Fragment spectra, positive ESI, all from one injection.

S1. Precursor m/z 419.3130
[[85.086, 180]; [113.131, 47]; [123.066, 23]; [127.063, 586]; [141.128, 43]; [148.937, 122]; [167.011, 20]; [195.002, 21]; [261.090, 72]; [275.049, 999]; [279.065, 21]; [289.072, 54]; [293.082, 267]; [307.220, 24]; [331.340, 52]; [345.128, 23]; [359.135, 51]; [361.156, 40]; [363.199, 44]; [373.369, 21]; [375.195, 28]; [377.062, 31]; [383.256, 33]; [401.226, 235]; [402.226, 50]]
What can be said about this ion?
Ion formula probably C26H43O4+. A better scan would help confirm this. Much of the strong signal is not assigned to this ion. Retention 83.1 min.

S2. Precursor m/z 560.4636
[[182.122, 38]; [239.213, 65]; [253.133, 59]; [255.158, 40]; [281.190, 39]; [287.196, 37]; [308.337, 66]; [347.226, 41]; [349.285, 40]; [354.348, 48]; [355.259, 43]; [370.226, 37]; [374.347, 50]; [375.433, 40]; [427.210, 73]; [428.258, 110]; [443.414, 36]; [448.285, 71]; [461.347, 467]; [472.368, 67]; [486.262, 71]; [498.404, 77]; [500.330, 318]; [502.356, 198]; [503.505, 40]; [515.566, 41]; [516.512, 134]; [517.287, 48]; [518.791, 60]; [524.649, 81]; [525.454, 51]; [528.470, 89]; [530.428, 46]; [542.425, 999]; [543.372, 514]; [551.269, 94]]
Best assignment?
Ion formula probably C35H62NO4+. A better scan would help confirm this. Much of the strong signal is not assigned to this ion. Retention 83.2 min.

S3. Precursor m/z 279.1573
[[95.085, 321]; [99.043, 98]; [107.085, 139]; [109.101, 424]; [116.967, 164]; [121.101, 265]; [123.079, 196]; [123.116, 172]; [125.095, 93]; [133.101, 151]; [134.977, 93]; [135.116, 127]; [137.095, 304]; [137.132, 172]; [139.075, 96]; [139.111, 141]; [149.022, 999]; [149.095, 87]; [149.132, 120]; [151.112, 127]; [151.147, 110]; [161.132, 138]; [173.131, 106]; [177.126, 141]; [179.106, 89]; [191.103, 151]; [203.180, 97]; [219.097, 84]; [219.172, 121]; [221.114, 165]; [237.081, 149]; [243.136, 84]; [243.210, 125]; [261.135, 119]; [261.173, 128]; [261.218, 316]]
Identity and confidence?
Likely formula C16H22O4 ([M+H]+, ion C16H23O4+). Retention 83.2 min.
Chance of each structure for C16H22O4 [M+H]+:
0.20 Dibutyl phthalate, CCCCOC(=O)c1ccccc1C(=O)OCCCC
0.11 Diisobutyl phthalate, CC(C)COC(=O)c1ccccc1C(=O)OCC(C)C
0.06 MEHP, CCCCC(CC)COC(=O)c1ccccc1C(=O)O
0.04 Octyl hydrogen phthalate, CCCCCCCCOC(=O)c1ccccc1C(=O)O
0.59 not listed
Fragment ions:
95.085 = C7H11+
107.085 = C8H11+
109.101 = C8H13+
121.101 = C9H13+
123.079 = C8H11O+
123.116 = C9H15+
125.095 = C8H13O+
133.101 = C10H13+
135.116 = C10H15+
137.095 = C9H13O+
137.132 = C10H17+
139.075 = C8H11O2+
139.111 = C9H15O+
149.022 = C8H5O3+
149.095 = C10H13O+
149.132 = C11H17+
151.112 = C10H15O+
151.147 = C11H19+
161.132 = C12H17+
173.131 = C13H17+
177.126 = C12H17O+
179.106 = C11H15O2+
243.136 = C16H19O2+ loss of 2 H2O

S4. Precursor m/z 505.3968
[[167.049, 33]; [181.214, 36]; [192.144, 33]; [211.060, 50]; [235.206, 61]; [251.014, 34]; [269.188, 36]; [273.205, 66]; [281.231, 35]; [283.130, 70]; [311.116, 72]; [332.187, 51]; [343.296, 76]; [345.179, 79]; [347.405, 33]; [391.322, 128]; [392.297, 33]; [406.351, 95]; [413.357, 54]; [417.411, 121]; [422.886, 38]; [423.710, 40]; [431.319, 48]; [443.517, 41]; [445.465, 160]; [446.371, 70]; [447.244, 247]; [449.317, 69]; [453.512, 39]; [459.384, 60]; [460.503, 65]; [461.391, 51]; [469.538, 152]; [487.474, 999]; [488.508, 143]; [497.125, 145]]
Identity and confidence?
Ion formula probably C30H53N2O4+. A better scan would help confirm this. Much of the strong signal is not assigned to this ion. Retention 83.3 min.

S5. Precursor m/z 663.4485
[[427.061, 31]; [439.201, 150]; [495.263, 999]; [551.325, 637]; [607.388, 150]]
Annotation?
Likely Tris(2,4-di-tert-butylphenyl)phosphate, CC(C)(C)c1ccc(OP(=O)(Oc2ccc(C(C)(C)C)cc2C(C)(C)C)Oc2ccc(C(C)(C)C)cc2C(C)(C)C)c(C(C)(C)C)c1 (C42H63O4P, [M+H]+). Retention 83.3 min.
Chance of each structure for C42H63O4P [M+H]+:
0.80 Tris(2,4-di-tert-butylphenyl)phosphate, CC(C)(C)c1ccc(OP(=O)(Oc2ccc(C(C)(C)C)cc2C(C)(C)C)Oc2ccc(C(C)(C)C)cc2C(C)(C)C)c(C(C)(C)C)c1
0.04 tris(3,5-ditert-butylphenyl) phosphate, CC(C)(C)c1cc(OP(=O)(Oc2cc(C(C)(C)C)cc(C(C)(C)C)c2)Oc2cc(C(C)(C)C)cc(C(C)(C)C)c2)cc(C(C)(C)C)c1
0.16 not listed
Fragment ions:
439.201 = C26H32O4P+
495.263 = C30H40O4P+
551.325 = C34H48O4P+
607.388 = C38H56O4P+ loss of C4H8

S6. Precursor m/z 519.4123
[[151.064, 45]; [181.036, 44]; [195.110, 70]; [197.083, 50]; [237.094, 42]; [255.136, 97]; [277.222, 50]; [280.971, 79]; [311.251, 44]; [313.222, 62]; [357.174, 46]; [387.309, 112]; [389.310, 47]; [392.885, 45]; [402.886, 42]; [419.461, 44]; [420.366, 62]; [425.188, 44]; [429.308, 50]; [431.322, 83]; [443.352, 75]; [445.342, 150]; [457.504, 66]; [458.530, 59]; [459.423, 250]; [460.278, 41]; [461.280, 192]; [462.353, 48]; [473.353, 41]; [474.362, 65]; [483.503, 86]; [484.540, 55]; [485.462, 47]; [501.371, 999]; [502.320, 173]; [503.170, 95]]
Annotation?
Ion formula probably C31H55N2O4+. A better scan would help confirm this. Retention 83.3 min.

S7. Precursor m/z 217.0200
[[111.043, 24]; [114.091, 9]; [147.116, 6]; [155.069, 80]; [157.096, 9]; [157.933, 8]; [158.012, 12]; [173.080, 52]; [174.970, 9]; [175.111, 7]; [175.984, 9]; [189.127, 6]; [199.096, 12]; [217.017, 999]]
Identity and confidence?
No annotation. Retention 83.4 min.

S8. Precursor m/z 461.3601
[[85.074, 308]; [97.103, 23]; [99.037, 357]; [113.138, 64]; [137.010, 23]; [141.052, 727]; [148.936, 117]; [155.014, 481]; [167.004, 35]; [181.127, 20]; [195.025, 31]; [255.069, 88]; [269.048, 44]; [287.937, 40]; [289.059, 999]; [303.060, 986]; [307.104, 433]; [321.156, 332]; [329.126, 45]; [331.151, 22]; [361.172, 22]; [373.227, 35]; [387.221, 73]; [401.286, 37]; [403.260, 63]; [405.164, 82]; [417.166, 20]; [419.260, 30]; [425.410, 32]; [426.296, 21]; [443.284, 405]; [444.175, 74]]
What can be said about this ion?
Composition C29H49O4+; not identified further. A better scan would help confirm this. Much of the strong signal is not assigned to this ion. Retention 83.5 min.

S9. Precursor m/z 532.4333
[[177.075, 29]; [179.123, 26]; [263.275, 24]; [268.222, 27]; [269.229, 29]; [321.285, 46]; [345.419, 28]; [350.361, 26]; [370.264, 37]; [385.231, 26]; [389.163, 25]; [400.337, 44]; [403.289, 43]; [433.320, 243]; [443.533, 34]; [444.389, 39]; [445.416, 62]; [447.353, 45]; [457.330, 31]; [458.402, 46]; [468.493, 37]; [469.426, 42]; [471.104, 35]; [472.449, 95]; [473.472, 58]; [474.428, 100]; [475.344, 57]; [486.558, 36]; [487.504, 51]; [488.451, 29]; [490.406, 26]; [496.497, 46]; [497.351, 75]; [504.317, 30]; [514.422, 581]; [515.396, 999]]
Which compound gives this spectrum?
Ion formula probably C33H58NO4+. Retention 83.6 min.

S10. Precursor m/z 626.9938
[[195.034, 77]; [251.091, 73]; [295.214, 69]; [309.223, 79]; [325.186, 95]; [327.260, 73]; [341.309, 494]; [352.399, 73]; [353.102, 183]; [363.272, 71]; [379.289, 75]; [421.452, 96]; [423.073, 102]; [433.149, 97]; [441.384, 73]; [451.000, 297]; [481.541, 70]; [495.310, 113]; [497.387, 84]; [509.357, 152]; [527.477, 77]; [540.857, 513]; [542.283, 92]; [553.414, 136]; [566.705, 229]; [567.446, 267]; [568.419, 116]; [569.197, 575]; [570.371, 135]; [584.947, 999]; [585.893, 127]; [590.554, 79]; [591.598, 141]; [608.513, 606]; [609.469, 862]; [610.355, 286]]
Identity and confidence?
Reads as inorganic or metal-containing ion. A better scan would help confirm this. Retention 83.6 min.

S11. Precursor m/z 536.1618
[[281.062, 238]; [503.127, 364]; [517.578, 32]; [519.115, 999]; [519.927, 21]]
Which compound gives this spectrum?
Reads as siloxane background ion. A better scan would help confirm this. Retention 83.9 min.

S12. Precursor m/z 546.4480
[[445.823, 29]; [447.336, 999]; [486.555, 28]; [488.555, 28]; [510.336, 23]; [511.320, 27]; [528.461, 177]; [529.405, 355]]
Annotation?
Ion formula probably C34H60NO4+. A better scan would help confirm this. Retention 84.1 min.

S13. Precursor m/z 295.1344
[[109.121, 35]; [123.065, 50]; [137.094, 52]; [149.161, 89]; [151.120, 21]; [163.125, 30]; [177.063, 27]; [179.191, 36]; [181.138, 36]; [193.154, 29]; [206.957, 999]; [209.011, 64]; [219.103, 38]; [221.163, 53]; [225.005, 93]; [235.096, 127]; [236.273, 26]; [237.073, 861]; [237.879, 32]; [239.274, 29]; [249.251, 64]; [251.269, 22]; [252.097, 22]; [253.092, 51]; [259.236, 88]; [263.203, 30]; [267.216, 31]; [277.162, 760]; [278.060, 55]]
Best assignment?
Reads as siloxane background ion. A better scan would help confirm this. Retention 84.1 min.

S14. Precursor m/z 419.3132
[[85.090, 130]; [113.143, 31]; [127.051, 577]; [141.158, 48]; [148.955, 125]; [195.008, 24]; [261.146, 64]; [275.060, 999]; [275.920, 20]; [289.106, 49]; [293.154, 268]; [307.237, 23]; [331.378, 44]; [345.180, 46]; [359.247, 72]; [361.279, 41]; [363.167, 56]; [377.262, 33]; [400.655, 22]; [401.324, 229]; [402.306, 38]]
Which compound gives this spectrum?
Ion formula probably C26H43O4+. A better scan would help confirm this. Much of the strong signal is not assigned to this ion. Retention 84.2 min.

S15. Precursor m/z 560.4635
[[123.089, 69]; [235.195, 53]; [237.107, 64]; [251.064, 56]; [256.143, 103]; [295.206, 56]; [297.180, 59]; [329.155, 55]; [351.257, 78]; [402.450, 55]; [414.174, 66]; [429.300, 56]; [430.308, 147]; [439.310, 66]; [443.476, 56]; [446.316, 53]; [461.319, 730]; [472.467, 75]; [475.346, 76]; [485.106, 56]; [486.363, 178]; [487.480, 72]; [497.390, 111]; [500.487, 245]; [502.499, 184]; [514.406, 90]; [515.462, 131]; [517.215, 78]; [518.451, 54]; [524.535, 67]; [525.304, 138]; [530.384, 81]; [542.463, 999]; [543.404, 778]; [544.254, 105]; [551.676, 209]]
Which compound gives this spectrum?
Ion formula probably C35H62NO4+. A better scan would help confirm this. Much of the strong signal is not assigned to this ion. Retention 84.3 min.

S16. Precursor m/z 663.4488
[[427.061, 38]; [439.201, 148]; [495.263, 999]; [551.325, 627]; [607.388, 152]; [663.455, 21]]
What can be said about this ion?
Likely Tris(2,4-di-tert-butylphenyl)phosphate, CC(C)(C)c1ccc(OP(=O)(Oc2ccc(C(C)(C)C)cc2C(C)(C)C)Oc2ccc(C(C)(C)C)cc2C(C)(C)C)c(C(C)(C)C)c1 (C42H63O4P, [M+H]+). Retention 84.3 min.
Chance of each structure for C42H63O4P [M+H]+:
0.80 Tris(2,4-di-tert-butylphenyl)phosphate, CC(C)(C)c1ccc(OP(=O)(Oc2ccc(C(C)(C)C)cc2C(C)(C)C)Oc2ccc(C(C)(C)C)cc2C(C)(C)C)c(C(C)(C)C)c1
0.04 tris(3,5-ditert-butylphenyl) phosphate, CC(C)(C)c1cc(OP(=O)(Oc2cc(C(C)(C)C)cc(C(C)(C)C)c2)Oc2cc(C(C)(C)C)cc(C(C)(C)C)c2)cc(C(C)(C)C)c1
0.16 not listed
Fragment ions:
439.201 = C26H32O4P+
495.263 = C30H40O4P+
551.325 = C34H48O4P+
607.388 = C38H56O4P+ loss of C4H8
663.455 = precursor

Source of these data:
Organism: Mus musculus
Acquired on: LTQ Orbitrap Velos
Run details: method: lipidomics LC-MS/MS positive mode, LTQ Orbitrap Velos; material: lung; time: 7 days
Dataset: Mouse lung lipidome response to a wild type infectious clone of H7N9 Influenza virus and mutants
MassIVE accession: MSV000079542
